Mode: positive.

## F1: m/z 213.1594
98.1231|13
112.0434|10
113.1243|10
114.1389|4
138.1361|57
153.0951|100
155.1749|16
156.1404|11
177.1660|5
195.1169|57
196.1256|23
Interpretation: The ion is C11H21N2O2+. A better scan would help confirm this. Much of the strong signal is not assigned to this ion. RT = 1749 s

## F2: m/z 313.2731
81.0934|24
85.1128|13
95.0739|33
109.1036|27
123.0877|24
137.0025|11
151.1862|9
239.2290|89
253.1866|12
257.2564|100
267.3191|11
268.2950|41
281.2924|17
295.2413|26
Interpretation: The ion is C19H37O3+. A better scan would help confirm this. Much of the strong signal is not assigned to this ion. RT = 1600 s

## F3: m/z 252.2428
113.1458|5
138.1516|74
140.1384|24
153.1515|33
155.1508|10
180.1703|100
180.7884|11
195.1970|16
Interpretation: Best ion formula, uncertain: C15H30N3+. A better scan would help confirm this. Much of the strong signal is not assigned to this ion. RT = 1724 s

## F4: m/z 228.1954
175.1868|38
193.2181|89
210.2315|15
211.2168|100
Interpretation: The ion is C13H26NO2+. A better scan would help confirm this. Much of the strong signal is not assigned to this ion. RT = 1701 s

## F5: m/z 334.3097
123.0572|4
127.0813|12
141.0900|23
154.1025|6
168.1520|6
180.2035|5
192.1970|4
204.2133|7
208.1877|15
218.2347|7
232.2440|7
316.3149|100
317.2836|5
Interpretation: The ion is C22H40NO+. A better scan would help confirm this. Much of the strong signal is not assigned to this ion. RT = 1630 s

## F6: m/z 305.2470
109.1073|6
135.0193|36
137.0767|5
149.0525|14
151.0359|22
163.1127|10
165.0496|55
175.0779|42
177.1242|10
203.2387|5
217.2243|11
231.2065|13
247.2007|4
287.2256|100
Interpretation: The ion is C20H33O2+. A better scan would help confirm this. Much of the strong signal is not assigned to this ion. RT = 1639 s

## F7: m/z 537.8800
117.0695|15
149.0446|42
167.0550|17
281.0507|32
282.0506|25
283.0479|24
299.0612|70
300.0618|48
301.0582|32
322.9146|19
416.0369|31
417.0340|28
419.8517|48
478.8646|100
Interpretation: Small ions: 117.0695 C9H9+. RT = 1607 s

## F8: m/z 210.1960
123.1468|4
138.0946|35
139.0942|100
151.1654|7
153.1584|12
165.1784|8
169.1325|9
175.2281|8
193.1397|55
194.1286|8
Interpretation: The ion is C12H24N3+. A better scan would help confirm this. Much of the strong signal is not assigned to this ion. RT = 1769 s

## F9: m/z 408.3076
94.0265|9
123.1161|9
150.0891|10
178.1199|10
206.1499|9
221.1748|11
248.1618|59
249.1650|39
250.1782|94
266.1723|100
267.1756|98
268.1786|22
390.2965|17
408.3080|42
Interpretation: Small ions: 123.1161 C9H15+. RT = 1703 s

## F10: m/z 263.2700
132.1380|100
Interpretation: Best ion formula, uncertain: C14H35N2O2+. RT = 1751 s.
Peak formulas, by exact mass: 132.1380 = C7H18NO+

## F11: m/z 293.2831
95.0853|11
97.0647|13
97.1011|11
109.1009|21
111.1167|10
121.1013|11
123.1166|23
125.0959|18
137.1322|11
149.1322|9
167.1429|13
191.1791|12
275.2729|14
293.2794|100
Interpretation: Neutral losses: H2O to 275.2729. Small ions: 167.1429 C11H19O+, 149.1322 C11H17+, 137.1322 C10H17+, 125.0959 C8H13O+, 123.1166 C9H15+, 121.1013 C9H13+, 111.1167 C8H15+, 109.1009 C8H13+, 97.1011 C7H13+, 97.0647 C6H9O+, 95.0853 C7H11+. RT = 1764 s

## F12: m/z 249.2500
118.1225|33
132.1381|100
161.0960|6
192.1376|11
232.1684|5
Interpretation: Unknown. RT = 1672 s

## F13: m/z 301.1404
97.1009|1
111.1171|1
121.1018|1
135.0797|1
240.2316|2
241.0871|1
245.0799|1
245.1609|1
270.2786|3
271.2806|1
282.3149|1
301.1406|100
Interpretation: Best ion formula, uncertain: C16H22NaO4+. RT = 1592 s

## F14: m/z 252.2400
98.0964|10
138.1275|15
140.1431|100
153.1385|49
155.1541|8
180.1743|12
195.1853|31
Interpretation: Likely formula C15H29N3 ([M+H]+, ion C15H30N3+). RT = 1647 s.
Peak formulas, by exact mass: 195.1853 = C12H23N2+; 180.1743 = C12H22N+; 155.1541 = C9H19N2+; 153.1385 = C9H17N2+; 140.1431 = C9H18N+; 138.1275 = C9H16N+; 98.0964 = C6H12N+

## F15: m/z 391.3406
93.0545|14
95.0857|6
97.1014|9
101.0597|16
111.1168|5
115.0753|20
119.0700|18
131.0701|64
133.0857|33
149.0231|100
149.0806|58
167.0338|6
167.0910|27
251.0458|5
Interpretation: Likely formula C22H46O5 ([M+H]+, ion C22H47O5+). RT = 1717 s.
Peak formulas, by exact mass: 167.0910 = C6H15O5+; 149.0806 = C6H13O4+; 131.0701 = C6H11O3+; 119.0700 = C5H11O3+; 115.0753 = C6H11O2+; 111.1168 = C8H15+; 101.0597 = C5H9O2+; 97.1014 = C7H13+; 95.0857 = C7H11+; 93.0545 = C3H9O3+
Chance of each structure for C22H46O5 [M+H]+: CC(C)CCCC(C)CCCC(C)CCCOCC(O)COCC(O)CO: 0.28; 3-(3-hexadecoxy-2-hydroxypropoxy)propane-1,2-diol, CCCCCCCCCCCCCCCCOCC(O)COCC(O)CO: 0.13; CCCCC(CC)COCC(O)COCC(O)COCC(CC)CCCC: 0.07; none of these: 0.52

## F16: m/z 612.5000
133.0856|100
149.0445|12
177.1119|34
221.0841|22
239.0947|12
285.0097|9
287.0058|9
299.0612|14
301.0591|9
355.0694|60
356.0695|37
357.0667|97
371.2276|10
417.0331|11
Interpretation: Likely formula C32H66O9 ([M+NH4]+, ion C32H70NO9+). Much of the strong signal is not assigned to this ion. RT = 1756 s

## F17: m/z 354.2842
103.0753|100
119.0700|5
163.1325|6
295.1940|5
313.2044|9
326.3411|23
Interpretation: Best ion formula, uncertain: C17H40NO6+. RT = 1655 s.
Peak formulas, by exact mass: 163.1325 = C8H19O3+; 119.0700 = C5H11O3+; 103.0753 = C5H11O2+
Chance of each structure for C17H36O6 [M+NH4]+: CCCCOCCOCCOCOCCOCCOCCCC: 0.30; none of these: 0.70

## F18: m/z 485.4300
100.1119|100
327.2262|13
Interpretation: Small ions: 100.1119 C6H14N+. Ranked ion formulas (unconfirmed): C28H57N2O4+, score 0.17. RT = 1724 s

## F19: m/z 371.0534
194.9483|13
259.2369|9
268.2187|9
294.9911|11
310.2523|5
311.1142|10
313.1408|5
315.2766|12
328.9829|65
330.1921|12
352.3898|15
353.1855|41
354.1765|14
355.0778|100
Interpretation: Reads as metal adduct ion. A better scan would help confirm this. RT = 1622 s

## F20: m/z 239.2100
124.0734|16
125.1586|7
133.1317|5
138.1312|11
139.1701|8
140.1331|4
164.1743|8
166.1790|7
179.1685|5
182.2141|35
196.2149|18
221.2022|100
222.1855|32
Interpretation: The ion is C14H27N2O+. A better scan would help confirm this. RT = 1637 s

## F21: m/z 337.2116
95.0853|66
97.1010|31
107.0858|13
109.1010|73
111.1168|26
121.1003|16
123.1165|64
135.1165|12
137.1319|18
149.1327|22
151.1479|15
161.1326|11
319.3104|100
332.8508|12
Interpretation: Small ions: 161.1326 C12H17+, 151.1479 C11H19+, 149.1327 C11H17+, 137.1319 C10H17+, 135.1165 C10H15+, 123.1165 C9H15+, 121.1003 C9H13+, 111.1168 C8H15+, 109.1010 C8H13+, 107.0858 C8H11+, 97.1010 C7H13+, 95.0853 C7H11+. RT = 1749 s

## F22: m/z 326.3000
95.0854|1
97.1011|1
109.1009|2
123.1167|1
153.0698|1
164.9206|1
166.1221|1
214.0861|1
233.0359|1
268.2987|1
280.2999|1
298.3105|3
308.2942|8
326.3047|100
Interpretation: Small ions: 123.1167 C9H15+, 109.1009 C8H13+, 97.1011 C7H13+, 95.0854 C7H11+. RT = 1664 s

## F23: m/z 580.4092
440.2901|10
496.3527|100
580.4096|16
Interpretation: Best ion formula, uncertain: C35H54N3O4+. RT = 1693 s.
Peak formulas, by exact mass: 580.4096 = C35H54N3O4+ precursor; 496.3527 = C30H46N3O3+; 440.2901 = C26H38N3O3+

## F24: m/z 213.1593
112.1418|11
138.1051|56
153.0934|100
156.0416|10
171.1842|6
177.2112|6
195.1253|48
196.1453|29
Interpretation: Best ion formula, uncertain: C11H21N2O2+. Much of the strong signal is not assigned to this ion. RT = 1613 s

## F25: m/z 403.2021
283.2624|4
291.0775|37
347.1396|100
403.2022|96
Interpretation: Best ion formula, uncertain: C23H32O4P+. RT = 1738 s.
Peak formulas, by exact mass: 403.2022 = C23H32O4P+ precursor; 347.1396 = C19H24O4P+; 291.0775 = C15H16O4P+
Chance of each structure for C23H31O4P [M+H]+: Cc1cc2c(c(C(C)(C)C)c1)OP(=O)(O)Oc1c(cc(C)cc1C(C)(C)C)C2: 0.16; none of these: 0.84

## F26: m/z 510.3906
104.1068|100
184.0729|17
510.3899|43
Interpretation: A weak lead: LPC O-18:0, C26H56NO6P, [M+H]+. RT = 1665 s.
Peak formulas, by exact mass: 510.3899 = C26H57NO6P+ precursor; 184.0729 = C5H15NO4P+; 104.1068 = C5H14NO+

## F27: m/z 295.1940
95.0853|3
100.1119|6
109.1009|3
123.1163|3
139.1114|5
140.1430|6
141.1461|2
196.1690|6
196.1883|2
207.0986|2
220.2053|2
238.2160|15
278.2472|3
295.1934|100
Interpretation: Small ions: 140.1430 C9H18N+, 123.1163 C9H15+, 109.1009 C8H13+, 100.1119 C6H14N+, 95.0853 C7H11+. RT = 1630 s

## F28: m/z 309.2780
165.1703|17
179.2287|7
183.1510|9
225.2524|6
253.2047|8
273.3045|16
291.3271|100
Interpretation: The ion is C20H37O2+. A better scan would help confirm this. Much of the strong signal is not assigned to this ion. RT = 1661 s

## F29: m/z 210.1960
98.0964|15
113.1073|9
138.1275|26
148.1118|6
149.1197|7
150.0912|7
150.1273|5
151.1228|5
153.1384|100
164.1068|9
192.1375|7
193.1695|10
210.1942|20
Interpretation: Likely formula C12H23N3 ([M+H]+, ion C12H24N3+). RT = 1779 s.
Peak formulas, by exact mass: 210.1942 = C12H24N3+ precursor; 193.1695 = C12H21N2+; 153.1384 = C9H17N2+; 151.1228 = C9H15N2+; 150.1273 = C10H16N+; 138.1275 = C9H16N+; 113.1073 = C6H13N2+; 98.0964 = C6H12N+

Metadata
Source: Homo sapiens
Instrument: LTQ Orbitrap Velos
Sample: method: lipidomics, positive mode, LTQ Orbitrap Velos, HSS T3 column; material: primary human airway epithelial cells; treatment: icMERS-CoV infection; extract: MPLEx chloroform/methanol, organic phase; time: 0 h
Data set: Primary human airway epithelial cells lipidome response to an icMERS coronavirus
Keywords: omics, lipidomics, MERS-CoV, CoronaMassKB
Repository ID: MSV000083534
